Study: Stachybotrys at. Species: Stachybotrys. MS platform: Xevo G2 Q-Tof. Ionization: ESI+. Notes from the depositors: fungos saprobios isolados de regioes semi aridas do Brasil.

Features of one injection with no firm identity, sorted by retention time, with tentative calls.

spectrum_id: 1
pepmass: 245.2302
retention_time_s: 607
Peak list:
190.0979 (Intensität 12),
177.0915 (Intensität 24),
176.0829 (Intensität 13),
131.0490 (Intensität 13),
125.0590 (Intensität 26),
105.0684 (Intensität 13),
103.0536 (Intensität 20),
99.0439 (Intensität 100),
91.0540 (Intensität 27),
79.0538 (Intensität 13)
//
No confident formula. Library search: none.

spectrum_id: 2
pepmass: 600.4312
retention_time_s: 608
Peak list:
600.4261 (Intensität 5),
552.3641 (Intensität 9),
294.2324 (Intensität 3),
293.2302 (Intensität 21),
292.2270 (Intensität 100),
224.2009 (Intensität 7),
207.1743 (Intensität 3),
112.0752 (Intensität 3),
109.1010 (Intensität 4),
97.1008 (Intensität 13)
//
Tentative formulas, best first: C36H58NO6+, score 0.58. Assuming C36H58NO6+: peaks explained: 552.3641 C34H50NO5+, 292.2270 C18H30NO2+, 224.2009 C14H26NO+, 109.1010 C8H13+, 97.1008 C7H13+. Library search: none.

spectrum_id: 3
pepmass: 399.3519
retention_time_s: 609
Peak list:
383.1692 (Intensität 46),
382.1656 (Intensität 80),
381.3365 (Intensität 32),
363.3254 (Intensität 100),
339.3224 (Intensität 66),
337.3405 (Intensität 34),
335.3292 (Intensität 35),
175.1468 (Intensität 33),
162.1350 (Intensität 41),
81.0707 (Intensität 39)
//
Ion formula probably C24H47O4+.

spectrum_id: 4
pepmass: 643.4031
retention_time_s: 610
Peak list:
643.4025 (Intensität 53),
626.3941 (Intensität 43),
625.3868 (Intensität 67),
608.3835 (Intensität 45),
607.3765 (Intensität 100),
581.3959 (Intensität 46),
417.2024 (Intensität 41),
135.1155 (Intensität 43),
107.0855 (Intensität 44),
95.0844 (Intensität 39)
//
Precursor loses H2O to 625.3868, 2 H2O to 607.3765. By mass alone: 107.0855 C8H11+. Tentative formulas, best first: C34H60O9P+, score 0.19. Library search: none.

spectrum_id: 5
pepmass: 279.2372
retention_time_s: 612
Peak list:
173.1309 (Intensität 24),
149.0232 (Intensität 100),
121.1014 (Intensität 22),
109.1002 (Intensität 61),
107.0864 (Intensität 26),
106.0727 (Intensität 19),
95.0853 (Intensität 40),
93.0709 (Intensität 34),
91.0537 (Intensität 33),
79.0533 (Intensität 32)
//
No confident formula. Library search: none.

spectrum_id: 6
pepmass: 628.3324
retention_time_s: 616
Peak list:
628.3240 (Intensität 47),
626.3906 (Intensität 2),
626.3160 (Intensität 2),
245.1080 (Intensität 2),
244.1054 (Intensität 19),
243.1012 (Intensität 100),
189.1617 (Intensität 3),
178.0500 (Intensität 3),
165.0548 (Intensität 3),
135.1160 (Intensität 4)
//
Tentative formulas, best first: C31H51NO10P+, score 0.14. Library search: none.

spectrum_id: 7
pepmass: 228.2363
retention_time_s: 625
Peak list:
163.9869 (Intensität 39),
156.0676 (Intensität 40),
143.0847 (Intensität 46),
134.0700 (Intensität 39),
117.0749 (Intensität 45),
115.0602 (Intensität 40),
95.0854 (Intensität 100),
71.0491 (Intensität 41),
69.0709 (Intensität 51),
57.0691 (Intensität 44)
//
No confident formula. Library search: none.

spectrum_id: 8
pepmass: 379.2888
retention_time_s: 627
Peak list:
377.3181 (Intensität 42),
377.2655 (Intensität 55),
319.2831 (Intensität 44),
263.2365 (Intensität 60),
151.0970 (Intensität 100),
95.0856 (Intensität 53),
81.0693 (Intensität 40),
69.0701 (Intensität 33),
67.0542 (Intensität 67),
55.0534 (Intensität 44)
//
Ion formula probably C23H39O4+. (p = 0.57).
Fragment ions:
55.0534: C4H7+
67.0542: C5H7+
69.0701: C5H9+
81.0693: C6H9+
95.0856: C7H11+
151.0970: C6H15O4+
263.2365: C18H31O+ loss of C5H8O3

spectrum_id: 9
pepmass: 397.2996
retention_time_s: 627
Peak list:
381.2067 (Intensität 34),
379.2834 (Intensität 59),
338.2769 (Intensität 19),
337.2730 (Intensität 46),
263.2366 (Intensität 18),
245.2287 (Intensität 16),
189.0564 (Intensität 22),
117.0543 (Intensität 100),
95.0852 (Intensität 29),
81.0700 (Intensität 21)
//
Ion formula probably C23H41O5+.
Fragment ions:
81.0700: C6H9+
95.0852: C7H11+
117.0543: C5H9O3+
263.2366: C18H31O+ loss of C5H10O4
337.2730: C21H37O3+ loss of C2H4O2
379.2834: C23H39O4+ loss of H2O

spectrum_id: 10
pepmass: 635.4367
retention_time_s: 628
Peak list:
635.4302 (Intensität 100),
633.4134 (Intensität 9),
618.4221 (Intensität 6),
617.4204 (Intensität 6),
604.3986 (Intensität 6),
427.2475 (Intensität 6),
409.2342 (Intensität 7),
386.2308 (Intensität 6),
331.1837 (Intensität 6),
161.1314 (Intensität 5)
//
Precursor loses H2O to 617.4204. No confident formula. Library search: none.

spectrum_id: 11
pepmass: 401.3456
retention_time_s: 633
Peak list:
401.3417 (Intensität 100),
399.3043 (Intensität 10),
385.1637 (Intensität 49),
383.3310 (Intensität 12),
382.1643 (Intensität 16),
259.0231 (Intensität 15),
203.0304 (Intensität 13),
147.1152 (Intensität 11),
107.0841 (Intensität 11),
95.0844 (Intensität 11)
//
Precursor loses H2O to 383.3310. No confident formula. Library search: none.

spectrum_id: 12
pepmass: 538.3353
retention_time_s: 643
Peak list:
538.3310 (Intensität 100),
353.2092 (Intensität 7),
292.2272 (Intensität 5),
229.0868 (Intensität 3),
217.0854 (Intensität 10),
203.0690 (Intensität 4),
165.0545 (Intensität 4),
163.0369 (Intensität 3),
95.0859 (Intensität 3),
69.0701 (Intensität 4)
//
By mass alone: 95.0859 C7H11+, 69.0701 C5H9+. No confident formula. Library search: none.

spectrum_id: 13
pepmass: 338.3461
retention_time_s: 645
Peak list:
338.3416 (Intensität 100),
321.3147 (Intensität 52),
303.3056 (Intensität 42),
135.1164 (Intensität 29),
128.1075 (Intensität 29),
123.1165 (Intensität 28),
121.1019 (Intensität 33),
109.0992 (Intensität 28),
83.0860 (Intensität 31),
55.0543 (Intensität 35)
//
C22H44NO+; most likely C22H43NO as [M+H]+. No structure assigned. (p = 0.79).
Fragment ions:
55.0543: C4H7+
83.0860: C6H11+
121.1019: C9H13+
123.1165: C9H15+
128.1075: C7H14NO+
135.1164: C10H15+
303.3056: C22H39+ loss of H2O + NH3
321.3147: C22H41O+ loss of NH3
338.3416: precursor

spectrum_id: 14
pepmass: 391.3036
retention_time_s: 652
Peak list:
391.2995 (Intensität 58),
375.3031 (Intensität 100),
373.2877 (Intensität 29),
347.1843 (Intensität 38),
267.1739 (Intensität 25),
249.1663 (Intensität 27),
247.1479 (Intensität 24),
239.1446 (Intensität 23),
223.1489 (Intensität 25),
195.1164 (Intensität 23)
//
Ion formula probably C28H39O+.

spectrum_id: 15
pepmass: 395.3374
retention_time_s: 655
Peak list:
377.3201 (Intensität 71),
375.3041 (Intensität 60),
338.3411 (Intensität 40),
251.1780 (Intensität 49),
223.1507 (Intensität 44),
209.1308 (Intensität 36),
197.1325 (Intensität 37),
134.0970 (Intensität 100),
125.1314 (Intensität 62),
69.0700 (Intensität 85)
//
Ion formula probably C28H43O+. This scan alone may not settle the call. (p = 0.84).
Chance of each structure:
dehydroergosterol, CC(C)C(C)C=CC(C)C1CCC2C3=CC=C4CC(O)CCC4(C)C3=CCC21C as [M+H]+ (6%)
Cerevisterol, CC(C)C(C)C=CC(C)C1CCC2C3=CC(O)C4(O)CC(O)CCC4(C)C3CCC21C as [M+H-2H2O]+ (5%)
ergosta-5,7,22,24(28)-tetraen-3beta-ol, C=C(C=CC(C)C1CCC2C3=CC=C4CC(O)CCC4(C)C3CCC21C)C(C)C as [M+H]+ (4%)
CC(C)C(C)C=CC(C)C1CCC2C3=CC=C4CC(O)C=CC4(C)C3CCC21C as [M+H]+ (3%)
24-methylcholesta-5,7,14,22-tetraen-3beta-ol, CC(C)C(C)C=CC(C)C1CC=C2C3=CC=C4CC(O)CCC4(C)C3CCC21C as [M+H]+ (3%)
none of these (79%)
Fragment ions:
69.0700: C5H9+
125.1314: C9H17+
197.1325: C15H17+ loss of C13H26O
209.1308: C16H17+ loss of C12H26O
251.1780: C19H23+ loss of C9H20O
377.3201: C28H41+ loss of H2O

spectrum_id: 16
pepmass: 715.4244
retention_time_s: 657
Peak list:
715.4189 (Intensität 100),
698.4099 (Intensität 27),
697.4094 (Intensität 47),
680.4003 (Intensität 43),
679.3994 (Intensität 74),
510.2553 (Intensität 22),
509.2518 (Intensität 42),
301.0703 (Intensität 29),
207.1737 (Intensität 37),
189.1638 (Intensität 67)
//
Ion formula probably C44H59O8+. (p = 0.50).
Fragment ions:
189.1638: C14H21+
207.1737: C14H23O+
301.0703: C16H13O6+
509.2518: C30H37O7+
679.3994: C44H55O6+ loss of 2 H2O
697.4094: C44H57O7+ loss of H2O
715.4189: precursor

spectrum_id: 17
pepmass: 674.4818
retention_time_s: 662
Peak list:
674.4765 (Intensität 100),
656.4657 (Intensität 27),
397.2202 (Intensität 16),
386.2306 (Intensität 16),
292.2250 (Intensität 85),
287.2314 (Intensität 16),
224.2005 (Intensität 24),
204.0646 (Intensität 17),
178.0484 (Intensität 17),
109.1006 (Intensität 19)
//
Ion formula probably C36H69NO8P+. (p = 0.53).
Fragment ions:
109.1006: C8H13+
178.0484: C9H8NO3+
204.0646: C11H10NO3+
224.2005: C14H26NO+
292.2250: C18H30NO2+
386.2306: C16H37NO7P+
656.4657: C36H67NO7P+ loss of H2O
674.4765: precursor

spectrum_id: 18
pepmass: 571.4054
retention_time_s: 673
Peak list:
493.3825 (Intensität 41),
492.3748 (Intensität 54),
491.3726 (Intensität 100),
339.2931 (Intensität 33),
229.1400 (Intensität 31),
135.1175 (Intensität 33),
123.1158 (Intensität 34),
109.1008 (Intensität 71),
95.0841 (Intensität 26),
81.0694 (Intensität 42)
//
By mass alone: 135.1175 C10H15+, 109.1008 C8H13+, 81.0694 C6H9+. No confident formula. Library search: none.

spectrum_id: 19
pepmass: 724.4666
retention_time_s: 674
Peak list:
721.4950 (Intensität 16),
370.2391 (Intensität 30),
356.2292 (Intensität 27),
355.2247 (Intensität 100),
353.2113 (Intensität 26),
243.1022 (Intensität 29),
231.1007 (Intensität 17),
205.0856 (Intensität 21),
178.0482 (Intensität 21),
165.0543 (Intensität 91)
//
Tentative formulas, best first: C32H71NO14P+, score 0.10. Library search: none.

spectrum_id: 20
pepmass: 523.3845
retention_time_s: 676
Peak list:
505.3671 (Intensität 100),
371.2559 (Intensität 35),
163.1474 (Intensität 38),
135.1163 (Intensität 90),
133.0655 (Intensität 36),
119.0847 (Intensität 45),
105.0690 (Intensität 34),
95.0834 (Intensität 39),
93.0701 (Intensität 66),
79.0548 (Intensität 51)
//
Ion formula probably C34H51O4+. This scan alone may not settle the call. (p = 0.71).
Fragment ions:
79.0548: C6H7+
93.0701: C7H9+
105.0690: C8H9+
119.0847: C9H11+
133.0655: C9H9O+
135.1163: C10H15+
163.1474: C12H19+
371.2559: C24H35O3+ loss of C10H16O
505.3671: C34H49O3+ loss of H2O

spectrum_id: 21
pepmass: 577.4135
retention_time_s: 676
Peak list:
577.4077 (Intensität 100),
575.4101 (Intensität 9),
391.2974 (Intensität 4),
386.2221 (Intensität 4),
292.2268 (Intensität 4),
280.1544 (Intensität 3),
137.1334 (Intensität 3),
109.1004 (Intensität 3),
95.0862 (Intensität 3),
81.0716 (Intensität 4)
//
By mass alone: 109.1004 C8H13+, 95.0862 C7H11+. No confident formula. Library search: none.

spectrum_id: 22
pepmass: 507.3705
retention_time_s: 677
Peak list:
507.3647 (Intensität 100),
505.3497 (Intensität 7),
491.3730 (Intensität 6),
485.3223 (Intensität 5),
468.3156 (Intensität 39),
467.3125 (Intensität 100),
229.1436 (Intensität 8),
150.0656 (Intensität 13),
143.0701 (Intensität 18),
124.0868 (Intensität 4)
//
Ion formula probably C28H52NaO6+. This ion alone may not settle the call. Much of the strong signal is not assigned to this ion.

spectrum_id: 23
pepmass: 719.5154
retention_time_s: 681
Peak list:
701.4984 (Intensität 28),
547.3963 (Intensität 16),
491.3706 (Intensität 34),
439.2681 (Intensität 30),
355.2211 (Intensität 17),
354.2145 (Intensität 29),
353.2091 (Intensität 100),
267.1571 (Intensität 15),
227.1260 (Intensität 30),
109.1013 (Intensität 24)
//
Precursor loses H2O to 701.4984. By mass alone: 109.1013 C8H13+. No confident formula. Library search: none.

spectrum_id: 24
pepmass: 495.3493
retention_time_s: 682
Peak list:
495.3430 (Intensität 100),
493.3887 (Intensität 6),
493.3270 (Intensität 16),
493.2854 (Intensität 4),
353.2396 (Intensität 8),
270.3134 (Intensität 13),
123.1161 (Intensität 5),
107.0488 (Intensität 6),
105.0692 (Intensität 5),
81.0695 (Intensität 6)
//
Ion formula probably C30H48NaO4+.

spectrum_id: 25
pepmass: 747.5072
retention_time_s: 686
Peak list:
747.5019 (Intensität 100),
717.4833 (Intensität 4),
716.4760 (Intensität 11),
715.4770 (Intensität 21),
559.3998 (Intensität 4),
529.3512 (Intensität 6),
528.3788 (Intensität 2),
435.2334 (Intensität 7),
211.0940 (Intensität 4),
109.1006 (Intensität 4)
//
By mass alone: 109.1006 C8H13+. No confident formula. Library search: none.

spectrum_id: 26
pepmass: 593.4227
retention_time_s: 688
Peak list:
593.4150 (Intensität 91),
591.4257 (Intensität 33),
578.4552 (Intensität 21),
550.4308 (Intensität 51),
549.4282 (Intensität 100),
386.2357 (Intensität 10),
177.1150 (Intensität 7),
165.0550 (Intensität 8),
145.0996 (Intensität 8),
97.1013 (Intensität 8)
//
Precursor loses CO2 to 549.4282. By mass alone: 97.1013 C7H13+. No confident formula. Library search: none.

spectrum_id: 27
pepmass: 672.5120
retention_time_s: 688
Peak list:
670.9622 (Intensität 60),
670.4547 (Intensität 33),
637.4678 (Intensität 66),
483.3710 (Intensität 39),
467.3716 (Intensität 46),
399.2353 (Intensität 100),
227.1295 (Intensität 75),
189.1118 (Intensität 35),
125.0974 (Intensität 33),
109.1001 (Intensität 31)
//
Ion formula probably C37H70NO9+. This scan alone may not settle the call. (p = 0.78).
Fragment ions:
109.1001: C8H13+
189.1118: C9H17O4+
227.1295: C15H17NO+•
399.2353: C21H35O7+
467.3716: C28H51O5+
637.4678: C37H65O8+ loss of H2O + NH3

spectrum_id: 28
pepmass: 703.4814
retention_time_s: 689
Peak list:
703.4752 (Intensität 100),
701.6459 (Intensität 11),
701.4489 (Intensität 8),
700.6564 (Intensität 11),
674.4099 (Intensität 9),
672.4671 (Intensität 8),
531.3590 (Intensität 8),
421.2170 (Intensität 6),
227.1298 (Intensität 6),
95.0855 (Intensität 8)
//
By mass alone: 95.0855 C7H11+. No confident formula. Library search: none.

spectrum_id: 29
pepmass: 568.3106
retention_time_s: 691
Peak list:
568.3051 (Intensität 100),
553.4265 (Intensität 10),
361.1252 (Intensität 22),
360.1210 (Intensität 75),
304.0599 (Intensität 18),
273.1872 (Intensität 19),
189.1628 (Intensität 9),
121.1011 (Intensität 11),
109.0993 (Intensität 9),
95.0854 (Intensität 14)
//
By mass alone: 121.1011 C9H13+, 95.0854 C7H11+. No confident formula. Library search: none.

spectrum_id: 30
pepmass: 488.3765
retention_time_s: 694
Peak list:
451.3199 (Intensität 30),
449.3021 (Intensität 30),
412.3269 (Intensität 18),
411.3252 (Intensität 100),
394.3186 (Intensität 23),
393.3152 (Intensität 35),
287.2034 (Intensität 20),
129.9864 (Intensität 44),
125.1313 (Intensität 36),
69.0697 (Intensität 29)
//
Ion formula probably C30H50NO4+. Likely class: Steroids and steroid derivatives. (p = 0.83).
Fragment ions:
69.0697: C5H9+
125.1313: C9H17+
393.3152: C28H41O+ loss of C2H9NO3
411.3252: C28H43O2+ loss of C2H7NO2
